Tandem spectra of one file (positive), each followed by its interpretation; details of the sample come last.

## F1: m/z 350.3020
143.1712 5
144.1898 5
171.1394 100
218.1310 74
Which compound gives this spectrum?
Ion formula C20H41NNaO2+; adduct and structure open. This ion alone may not settle the call. Elutes at 645 s.

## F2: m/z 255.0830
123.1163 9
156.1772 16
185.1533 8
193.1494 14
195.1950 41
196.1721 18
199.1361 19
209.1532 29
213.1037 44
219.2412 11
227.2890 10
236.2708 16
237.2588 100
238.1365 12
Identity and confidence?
No formula scored well. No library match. Elutes at 426 s.

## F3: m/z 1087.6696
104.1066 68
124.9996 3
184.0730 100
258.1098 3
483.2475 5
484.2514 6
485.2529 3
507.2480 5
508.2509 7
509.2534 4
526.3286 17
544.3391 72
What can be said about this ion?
Ion formula probably C56H101N2O14P2+. Elutes at 404 s.
Annotated peaks: m/z 184.0730 C5H15NO4P+; m/z 104.1066 C5H14NO+

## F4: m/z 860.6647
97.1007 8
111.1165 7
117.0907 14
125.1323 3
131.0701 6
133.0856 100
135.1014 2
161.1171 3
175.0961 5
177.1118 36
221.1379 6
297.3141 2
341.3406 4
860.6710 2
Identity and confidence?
Tentatively CCCCCCCCCCCCCCCCCCOCCOCCOCCOCCOCCOCCOCCOCCOCCOCCOCCOCCOCCO or a related isomer (C44H90O14, [M+NH4]+). Elutes at 683 s.
Structure candidates for C44H90O14 [M+NH4]+, most likely first: CCCCCCCCCCCCCCCCCCOCCOCCOCCOCCOCCOCCOCCOCCOCCOCCOCCOCCOCCO, p=0.54; something else, p=0.46
Annotated peaks: m/z 860.6710 C44H94NO14+ precursor; m/z 221.1379 C10H21O5+; m/z 177.1118 C8H17O4+; m/z 175.0961 C8H15O4+; m/z 133.0856 C6H13O3+; m/z 131.0701 C6H11O3+; m/z 117.0907 C6H13O2+; m/z 111.1165 C8H15+; m/z 97.1007 C7H13+

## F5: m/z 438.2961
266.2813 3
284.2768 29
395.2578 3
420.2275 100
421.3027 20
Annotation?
Ion formula C21H45NO6P+; adduct and structure open. A better scan would help confirm this. Some main peaks are unassigned, so the spectrum may be mixed. Elutes at 506 s.

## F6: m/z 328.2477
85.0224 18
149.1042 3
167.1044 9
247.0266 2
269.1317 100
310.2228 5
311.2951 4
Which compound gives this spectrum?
Ion formula C18H34NO4+; adduct and structure open. A better scan would help confirm this. Some main peaks are unassigned, so the spectrum may be mixed. Elutes at 203 s.

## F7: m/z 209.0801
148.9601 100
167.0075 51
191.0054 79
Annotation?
Ion formula probably C11H13O4+. Some main peaks are unassigned, so the spectrum may be mixed. Elutes at 423 s.

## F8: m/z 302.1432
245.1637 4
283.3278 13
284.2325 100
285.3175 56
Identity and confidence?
Ion formula probably C16H22NaO4+. The selected precursor is its M+1 isotope peak. Elutes at 534 s.

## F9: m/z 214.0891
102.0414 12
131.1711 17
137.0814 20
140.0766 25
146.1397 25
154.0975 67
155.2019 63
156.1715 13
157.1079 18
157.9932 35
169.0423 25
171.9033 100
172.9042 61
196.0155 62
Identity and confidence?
Ion formula probably C10H16NO2S+. A better scan would help confirm this. Some main peaks are unassigned, so the spectrum may be mixed. Elutes at 123 s.

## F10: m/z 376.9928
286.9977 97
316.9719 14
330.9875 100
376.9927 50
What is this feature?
Neutral losses: CH2O2 to 330.9875, C2H4O2 to 316.9719. Formula candidates: C9H14O12PS+ 0.27. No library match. Elutes at 128 s.

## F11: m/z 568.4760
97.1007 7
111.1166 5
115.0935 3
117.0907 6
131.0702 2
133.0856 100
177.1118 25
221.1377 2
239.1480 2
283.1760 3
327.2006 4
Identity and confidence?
Tentatively CCCCCCCCCCCCCCCCOCCOCCOCCOCCOCCOCCOCCO or a related isomer (C30H62O8, [M+NH4]+). Elutes at 633 s.
Structure candidates for C30H62O8 [M+NH4]+, most likely first: CCCCCCCCCCCCCCCCOCCOCCOCCOCCOCCOCCOCCO, p=0.64; something else, p=0.36
Annotated peaks: m/z 117.0907 C6H13O2+; m/z 111.1166 C8H15+; m/z 97.1007 C7H13+

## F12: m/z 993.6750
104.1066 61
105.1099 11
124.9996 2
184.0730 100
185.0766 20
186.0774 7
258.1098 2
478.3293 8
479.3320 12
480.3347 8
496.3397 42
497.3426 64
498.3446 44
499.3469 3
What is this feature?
Ion formula probably C48H101N2O14P2+. The selected precursor is its M+2 isotope peak. Elutes at 447 s.

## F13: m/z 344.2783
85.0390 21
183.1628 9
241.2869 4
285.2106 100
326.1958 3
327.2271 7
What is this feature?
Ion formula probably C19H38NO4+. Some main peaks are unassigned, so the spectrum may be mixed. Elutes at 270 s.

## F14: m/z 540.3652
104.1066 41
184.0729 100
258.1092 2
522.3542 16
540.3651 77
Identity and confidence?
Ion C26H55NO8P+, likely [M+H]+ of C26H54NO8P; structure open. Class: Glycerophospholipids. Elutes at 281 s.
Annotated peaks: m/z 540.3651 C26H55NO8P+ precursor; m/z 522.3542 C26H53NO7P+ loss of H2O; m/z 184.0729 C5H15NO4P+; m/z 104.1066 C5H14NO+

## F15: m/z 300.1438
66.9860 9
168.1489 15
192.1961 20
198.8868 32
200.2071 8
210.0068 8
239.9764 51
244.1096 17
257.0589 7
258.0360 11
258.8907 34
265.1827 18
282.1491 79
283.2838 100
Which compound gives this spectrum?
Small ions: 168.1489 C9H18N3+. No formula scored well. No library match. Elutes at 651 s.

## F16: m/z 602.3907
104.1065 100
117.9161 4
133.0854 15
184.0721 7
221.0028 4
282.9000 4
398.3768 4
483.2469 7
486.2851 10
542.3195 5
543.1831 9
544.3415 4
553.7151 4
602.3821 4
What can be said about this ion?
Small ions: 133.0854 C6H13O3+, 104.1065 C5H14NO+. Possible markers: 104.1065 (choline). No formula scored well. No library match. Elutes at 402 s.

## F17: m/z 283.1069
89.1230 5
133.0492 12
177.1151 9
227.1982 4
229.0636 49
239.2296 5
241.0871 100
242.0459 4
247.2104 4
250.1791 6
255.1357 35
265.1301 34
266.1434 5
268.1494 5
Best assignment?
Ion formula probably C16H15N2O3+. A better scan would help confirm this. Elutes at 188 s.

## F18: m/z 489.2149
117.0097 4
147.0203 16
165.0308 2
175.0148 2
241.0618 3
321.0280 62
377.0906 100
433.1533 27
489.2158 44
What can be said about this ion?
Neutral losses: C4H8 to 433.1533. Formula candidates: C23H39O7P2+ 0.40; C28H35NaO4P+ 0.11. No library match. Elutes at 444 s.

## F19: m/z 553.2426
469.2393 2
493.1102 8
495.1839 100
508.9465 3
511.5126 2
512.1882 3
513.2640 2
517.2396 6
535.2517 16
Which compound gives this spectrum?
Ion formula probably C32H33N4O5+. Some main peaks are unassigned, so the spectrum may be mixed. Elutes at 253 s.

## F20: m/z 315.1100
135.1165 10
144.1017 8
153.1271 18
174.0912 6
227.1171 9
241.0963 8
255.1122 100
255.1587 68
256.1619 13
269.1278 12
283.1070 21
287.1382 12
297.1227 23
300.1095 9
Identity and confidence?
Small ions: 153.1271 C10H17O+, 144.1017 C7H14NO2+, 135.1165 C10H15+. No formula scored well. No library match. Elutes at 175 s.

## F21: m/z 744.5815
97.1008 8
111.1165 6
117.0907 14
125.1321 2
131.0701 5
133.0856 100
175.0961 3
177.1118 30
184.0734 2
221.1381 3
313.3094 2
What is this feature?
Tentatively CCCCCCCCCCCCCCCCOCCOCCOCCOCCOCCOCCOCCOCCOCCOCCOCCO or a related isomer (C38H78O12, [M+NH4]+). Elutes at 584 s.
Structure candidates for C38H78O12 [M+NH4]+, most likely first: CCCCCCCCCCCCCCCCOCCOCCOCCOCCOCCOCCOCCOCCOCCOCCOCCO, p=0.62; something else, p=0.38
Annotated peaks: m/z 177.1118 C8H17O4+; m/z 133.0856 C6H13O3+; m/z 131.0701 C6H11O3+; m/z 117.0907 C6H13O2+; m/z 111.1165 C8H15+; m/z 97.1008 C7H13+

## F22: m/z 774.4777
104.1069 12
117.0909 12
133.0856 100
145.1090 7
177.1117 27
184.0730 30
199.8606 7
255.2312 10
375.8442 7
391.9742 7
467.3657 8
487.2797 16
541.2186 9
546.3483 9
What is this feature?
Small ions: 133.0856 C6H13O3+, 117.0909 C6H13O2+, 104.1069 C5H14NO+. Possible markers: 133.0856 (polyethylene glycol unit). No formula scored well. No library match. Elutes at 522 s.

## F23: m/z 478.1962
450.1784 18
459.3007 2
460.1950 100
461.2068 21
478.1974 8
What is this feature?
Ion formula C26H28N3O6+; adduct and structure open. A better scan would help confirm this. Some main peaks are unassigned, so the spectrum may be mixed. Elutes at 146 s.

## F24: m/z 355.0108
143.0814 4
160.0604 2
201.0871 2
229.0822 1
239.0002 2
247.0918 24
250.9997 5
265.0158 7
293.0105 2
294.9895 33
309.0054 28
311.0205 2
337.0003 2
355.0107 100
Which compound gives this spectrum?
Neutral losses: CH2O2 to 309.0054, C2H4O2 to 294.9895. Small ions: 143.0814 C6H11N2O2+. No formula scored well. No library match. Elutes at 192 s.

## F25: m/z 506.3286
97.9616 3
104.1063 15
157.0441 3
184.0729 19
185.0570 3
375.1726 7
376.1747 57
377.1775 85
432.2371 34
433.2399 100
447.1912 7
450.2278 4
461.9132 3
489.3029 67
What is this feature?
Neutral losses: NH3 to 489.3029. Small ions: 104.1063 C5H14NO+. Formula candidates: C23H49NNaO9+ 0.12. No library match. Elutes at 365 s.

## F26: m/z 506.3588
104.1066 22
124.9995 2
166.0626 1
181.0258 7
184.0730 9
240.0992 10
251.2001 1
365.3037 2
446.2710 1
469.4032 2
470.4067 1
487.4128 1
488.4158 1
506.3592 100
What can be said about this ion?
Ion C26H53NO6P+, likely [M+H]+ of C26H52NO6P; structure open. Elutes at 499 s.
Annotated peaks: m/z 506.3592 C26H53NO6P+ precursor; m/z 365.3037 C23H41O3+ loss of C3H12NO3P; m/z 240.0992 C8H19NO5P+; m/z 184.0730 C5H15NO4P+; m/z 181.0258 C5H10O5P+; m/z 166.0626 C5H13NO3P+; m/z 124.9995 C2H6O4P+; m/z 104.1066 C5H14NO+

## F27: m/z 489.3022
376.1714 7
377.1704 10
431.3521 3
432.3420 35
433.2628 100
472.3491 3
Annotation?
Ion formula probably C29H44O4P+. The selected precursor is its M+2 isotope peak. Elutes at 365 s.

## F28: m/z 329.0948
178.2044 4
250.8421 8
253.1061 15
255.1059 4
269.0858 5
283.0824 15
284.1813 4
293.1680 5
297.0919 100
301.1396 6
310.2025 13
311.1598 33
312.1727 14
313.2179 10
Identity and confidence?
Ion formula C11H18N2NaO8+; adduct and structure open. This ion alone may not settle the call. Elutes at 139 s.

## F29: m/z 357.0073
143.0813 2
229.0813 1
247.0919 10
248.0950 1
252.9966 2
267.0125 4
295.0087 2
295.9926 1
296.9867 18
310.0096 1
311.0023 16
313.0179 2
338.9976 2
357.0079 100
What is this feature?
Neutral losses: CH2O2 to 311.0023, C2H4O2 to 296.9867. Small ions: 143.0813 C6H11N2O2+. No formula scored well. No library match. Elutes at 145 s.

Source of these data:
Organism or sample type: Homo sapiens
Mass spectrometer: LTQ Velos ETD
Material: blood plasma
Clinical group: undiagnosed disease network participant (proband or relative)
Method: LC-MS/MS lipidomics positive mode
Title: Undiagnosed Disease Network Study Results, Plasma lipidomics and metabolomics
